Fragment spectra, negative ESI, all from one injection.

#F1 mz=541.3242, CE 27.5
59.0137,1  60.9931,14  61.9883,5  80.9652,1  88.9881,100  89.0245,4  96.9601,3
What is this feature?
Ranked ion formulas (unconfirmed): C26H53O7S2- (90% of fragment height); C26H45N4O8- (88% of fragment height); C28H50N2O4PS- (100% of fragment height). Assuming C26H53O7S2-: peaks explained: 88.9881 C2HO4-, 60.9931 CHO3-.

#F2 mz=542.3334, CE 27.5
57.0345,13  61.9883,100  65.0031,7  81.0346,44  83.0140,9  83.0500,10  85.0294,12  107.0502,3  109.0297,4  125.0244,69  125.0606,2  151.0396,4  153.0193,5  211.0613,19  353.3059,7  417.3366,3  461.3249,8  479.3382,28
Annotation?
Fragments with one fitting formula: 125.0244 C6H5O3-, 85.0294 C4H5O2-, 83.0500 C5H7O-, 83.0140 C4H3O2-, 81.0346 C5H5O-, 57.0345 C3H5O-.

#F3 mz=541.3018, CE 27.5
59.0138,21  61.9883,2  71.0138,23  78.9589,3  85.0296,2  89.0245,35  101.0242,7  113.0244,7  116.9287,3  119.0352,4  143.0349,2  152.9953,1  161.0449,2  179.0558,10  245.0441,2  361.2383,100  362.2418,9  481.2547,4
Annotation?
Likely formula C28H46O10 ([M-H]-, ion C28H45O10-).

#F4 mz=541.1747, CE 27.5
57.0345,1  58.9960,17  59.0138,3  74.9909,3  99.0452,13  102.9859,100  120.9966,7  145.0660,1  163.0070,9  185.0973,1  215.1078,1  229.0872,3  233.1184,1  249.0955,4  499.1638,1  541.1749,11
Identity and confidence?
Ranked ion formulas (unconfirmed): C25H33O11S- (97% of fragment height). The first would be C25H34O11S as [M-H]-. Assuming C25H33O11S-: main product ions: 163.0070 C5H7O4S-, 120.9966 C3H5O3S-, 102.9859 C3H3O2S-, 99.0452 C5H7O2-, 58.9960 C2H3S-.

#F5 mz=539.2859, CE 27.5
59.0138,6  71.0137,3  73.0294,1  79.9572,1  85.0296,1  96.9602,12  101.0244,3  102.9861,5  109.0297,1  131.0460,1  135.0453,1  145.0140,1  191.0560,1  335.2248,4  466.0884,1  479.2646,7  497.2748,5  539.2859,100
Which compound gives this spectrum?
Tentative composition C28H43O10-.

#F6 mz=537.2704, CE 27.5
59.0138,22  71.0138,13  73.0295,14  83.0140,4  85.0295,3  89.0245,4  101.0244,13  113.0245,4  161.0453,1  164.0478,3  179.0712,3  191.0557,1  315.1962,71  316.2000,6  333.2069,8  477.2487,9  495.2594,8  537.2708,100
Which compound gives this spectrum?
Ion formula C28H41O10-; adduct and structure open.

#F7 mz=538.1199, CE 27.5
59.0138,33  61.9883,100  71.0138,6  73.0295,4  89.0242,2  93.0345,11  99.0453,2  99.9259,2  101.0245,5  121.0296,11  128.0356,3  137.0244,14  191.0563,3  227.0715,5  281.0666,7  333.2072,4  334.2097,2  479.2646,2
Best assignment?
Ranked ion formulas (unconfirmed): C23H24NO14- (81% of fragment height). Assuming C23H24NO14-: fragment formulas: 281.0666 C13H13O7-, 227.0715 C14H11O3-, 137.0244 C7H5O3-, 121.0296 C7H5O2-, 101.0245 C4H5O3-, 93.0345 C6H5O-, 73.0295 C3H5O2-, 71.0138 C3H3O2-, 59.0138 C2H3O2-.

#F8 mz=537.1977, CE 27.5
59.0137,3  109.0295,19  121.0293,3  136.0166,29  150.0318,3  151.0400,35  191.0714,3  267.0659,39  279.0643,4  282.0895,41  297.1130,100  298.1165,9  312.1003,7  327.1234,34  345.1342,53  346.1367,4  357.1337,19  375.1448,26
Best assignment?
Ion formula C26H33O12-; adduct and structure open.

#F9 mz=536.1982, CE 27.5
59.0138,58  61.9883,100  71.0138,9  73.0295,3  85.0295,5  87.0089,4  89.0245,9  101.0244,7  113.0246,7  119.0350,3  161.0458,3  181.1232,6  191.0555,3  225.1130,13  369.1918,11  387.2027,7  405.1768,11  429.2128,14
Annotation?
Fragments with one fitting formula: 113.0246 C5H5O3-, 101.0244 C4H5O3-, 89.0245 C3H5O3-, 85.0295 C4H5O2-, 71.0138 C3H3O2-, 59.0138 C2H3O2-.

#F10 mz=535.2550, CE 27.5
59.0138,3  111.0817,1  113.0973,38 [C7H13O- (*CC(O)(CC)C(C)C)]  135.0455,5 [C8H7O2-]  159.1027,100 [C8H15O3- (*OC(=O)CC(O)(CC)C(C)C)]  160.1058,2  287.2229,1  449.2772,1  491.2869,2
What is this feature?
[M-H]- of C28H40O10, probably CCC(O)(CC(=O)OC1C(=O)OC2CC3C(C)=CC(=O)C(O)C3(C)C3C4(O)OCC23C1C(C)C4O)C(C)C. (p = 0.72).
Possible structures for C28H40O10 [M-H]- (probability): CCC(O)(CC(=O)OC1C(=O)OC2CC3C(C)=CC(=O)C(O)C3(C)C3C4(O)OCC23C1C(C)C4O)C(C)C, p=72% | other, p=28%

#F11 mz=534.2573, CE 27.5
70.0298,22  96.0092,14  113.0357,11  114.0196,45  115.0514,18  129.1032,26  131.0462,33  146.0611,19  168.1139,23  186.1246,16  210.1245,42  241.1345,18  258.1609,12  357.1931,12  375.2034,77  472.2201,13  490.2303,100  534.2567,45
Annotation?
Fragments with one fitting formula: 146.0611 C9H8NO-, 115.0514 C4H7N2O2-, 114.0196 C4H4NO3-, 113.0357 C4H5N2O2-, 96.0092 C4H2NO2-, 70.0298 C3H4NO-.

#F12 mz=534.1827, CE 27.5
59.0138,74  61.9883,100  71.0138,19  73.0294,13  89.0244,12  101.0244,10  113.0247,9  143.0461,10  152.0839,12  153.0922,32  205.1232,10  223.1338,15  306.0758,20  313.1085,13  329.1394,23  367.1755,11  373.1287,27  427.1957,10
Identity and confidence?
Fragments with one fitting formula: 152.0839 C7H10N3O-, 143.0461 C5H7N2O3-, 113.0247 C5H5O3-, 101.0244 C4H5O3-, 89.0244 C3H5O3-, 73.0294 C3H5O2-, 71.0138 C3H3O2-, 59.0138 C2H3O2-.

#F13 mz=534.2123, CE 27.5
58.0298,6 [C2H4NO-]  59.0138,11 [C2H3O2-]  61.9883,6  74.0247,13 [C2H4NO2-]  86.0248,4 [C3H4NO2-]  99.0564,11 [C4H7N2O-]  128.0354,32 [C5H6NO3-]  143.0462,40 [C5H7N2O3-]  160.0073,12 [C5H6NO3S-]  177.0340,5 [C5H9N2O3S-]  179.0460,10 [C8H7N2O3-]  210.0883,8 [C9H12N3O3-]  254.0784,10 [C10H12N3O5-]  272.0887,20  288.0659,7 [C10H14N3O5S-]  306.0764,100  307.0783,5  534.2148,5 [C22H36N3O10S- (precursor)]
What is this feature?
Likely formula C22H37N3O10S ([M-H]-, ion C22H36N3O10S-). Class: Carboxylic acids and derivatives. (p = 0.96).

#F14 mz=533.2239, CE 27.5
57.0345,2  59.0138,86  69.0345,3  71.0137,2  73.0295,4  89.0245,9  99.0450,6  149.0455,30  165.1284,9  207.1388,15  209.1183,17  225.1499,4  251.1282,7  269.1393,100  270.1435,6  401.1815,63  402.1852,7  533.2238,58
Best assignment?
Likely formula C24H38O13 ([M-H]-, ion C24H37O13-).

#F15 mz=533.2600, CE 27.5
59.0138,81 [C2H3O2-]  61.9883,15  71.0100,7  71.0139,28 [C3H3O2-]  83.0139,8 [C4H3O2-]  85.0296,16 [C4H5O2-]  87.0087,6 [C3H3O3-]  93.0346,9 [C6H5O-]  96.9604,6  99.0087,6 [C4H3O3-]  101.0244,17 [C4H5O3-]  113.0245,6 [C5H5O3-]  173.0453,12 [C7H9O5-]  191.0558,30 [C7H11O6-]  429.2504,23 [C22H37O8-]  447.2592,53  489.2701,100  490.2761,8
What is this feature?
Ion formula C25H41O12-; adduct and structure open. (p = 0.98).

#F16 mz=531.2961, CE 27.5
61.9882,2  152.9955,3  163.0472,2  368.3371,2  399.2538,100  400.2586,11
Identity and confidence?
Likely formula C30H44O8 ([M-H]-, ion C30H43O8-).

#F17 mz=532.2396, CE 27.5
59.0138,16 [C2H3O2-]  61.9883,100  69.9957,1  69.9999,2  71.0138,1
Identity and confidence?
Tentative composition C24H38NO12-. (p = 0.53).

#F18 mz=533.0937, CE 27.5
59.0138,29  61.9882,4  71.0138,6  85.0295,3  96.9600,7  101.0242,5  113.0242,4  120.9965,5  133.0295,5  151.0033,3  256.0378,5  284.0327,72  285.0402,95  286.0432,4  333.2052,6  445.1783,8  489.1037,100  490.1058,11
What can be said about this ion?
Ion formula C24H21O14-; adduct and structure open.

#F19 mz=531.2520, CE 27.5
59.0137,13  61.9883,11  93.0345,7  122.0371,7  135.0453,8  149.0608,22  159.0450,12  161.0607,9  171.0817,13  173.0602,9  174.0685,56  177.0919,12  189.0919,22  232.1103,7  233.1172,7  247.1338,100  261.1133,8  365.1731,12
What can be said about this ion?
Fragments with one fitting formula: 171.0817 C12H11O-, 93.0345 C6H5O-, 59.0137 C2H3O2-.

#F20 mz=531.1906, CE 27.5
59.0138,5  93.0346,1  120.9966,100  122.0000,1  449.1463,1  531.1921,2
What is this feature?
Ranked ion formulas (unconfirmed): C24H35O11S- (93% of fragment height).

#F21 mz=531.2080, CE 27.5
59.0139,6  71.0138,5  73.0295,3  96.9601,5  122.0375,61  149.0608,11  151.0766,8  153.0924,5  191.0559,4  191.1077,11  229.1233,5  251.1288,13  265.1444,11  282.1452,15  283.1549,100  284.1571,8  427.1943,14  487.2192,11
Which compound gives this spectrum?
Tentative composition C24H35O13-.

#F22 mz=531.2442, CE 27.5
59.0138,57 [C2H3O2-]  71.0138,33 [C3H3O2-]  73.0294,9 [C3H5O2-]  83.0138,5 [C4H3O2-]  85.0295,11 [C4H5O2-]  87.0088,4  89.0244,25 [C3H5O3-]  99.0089,2  101.0244,25 [C4H5O3-]  113.0244,11 [C5H5O3-]  119.0349,8 [C4H7O4-]  149.0455,22 [C5H9O5-]  201.1133,3  399.2020,100  400.2055,7  471.2614,4  489.2680,4  531.2479,24 [C25H39O12- (precursor)]
Best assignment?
Likely formula C25H40O12 ([M-H]-, ion C25H39O12-). (p = 0.71).

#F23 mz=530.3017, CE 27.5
78.9590,19  152.9957,4  168.0431,4  224.0690,8  242.0799,1  255.2328,100 [C16H31O2-]  256.2361,6  480.3092,63  481.3125,6  530.3013,1 [C24H50ClNO7P- (precursor)]
Best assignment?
Likely the lipid LPC 16:0 (C24H50NO7P, [M+Cl]-). (p = 0.85).

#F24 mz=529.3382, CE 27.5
59.0138,100 [C2H3O2-]  60.0171,2  61.9883,6  71.0138,8 [C3H3O2-]  73.0295,2  85.0297,5 [C4H5O2-]  101.0244,4 [C4H5O3-]  113.0246,5 [C5H5O3-]  138.0326,2  149.0610,2  161.0459,2  191.0570,2  263.1283,3  265.1451,2  325.2758,1  469.3168,8  485.2892,2  487.3283,7 [C26H47O8- (loss of C2H2O)]
What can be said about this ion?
Likely formula C28H50O9 ([M-H]-, ion C28H49O9-). (p = 0.74).

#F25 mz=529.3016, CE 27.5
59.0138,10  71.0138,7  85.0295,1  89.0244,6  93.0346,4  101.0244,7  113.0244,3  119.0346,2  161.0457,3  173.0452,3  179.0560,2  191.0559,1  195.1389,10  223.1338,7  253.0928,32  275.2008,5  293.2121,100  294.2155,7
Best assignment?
Ion formula C27H45O10-; adduct and structure open.

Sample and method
Species named by the depositors: Helianthus annuus
Instrument: Q Exactive
Study: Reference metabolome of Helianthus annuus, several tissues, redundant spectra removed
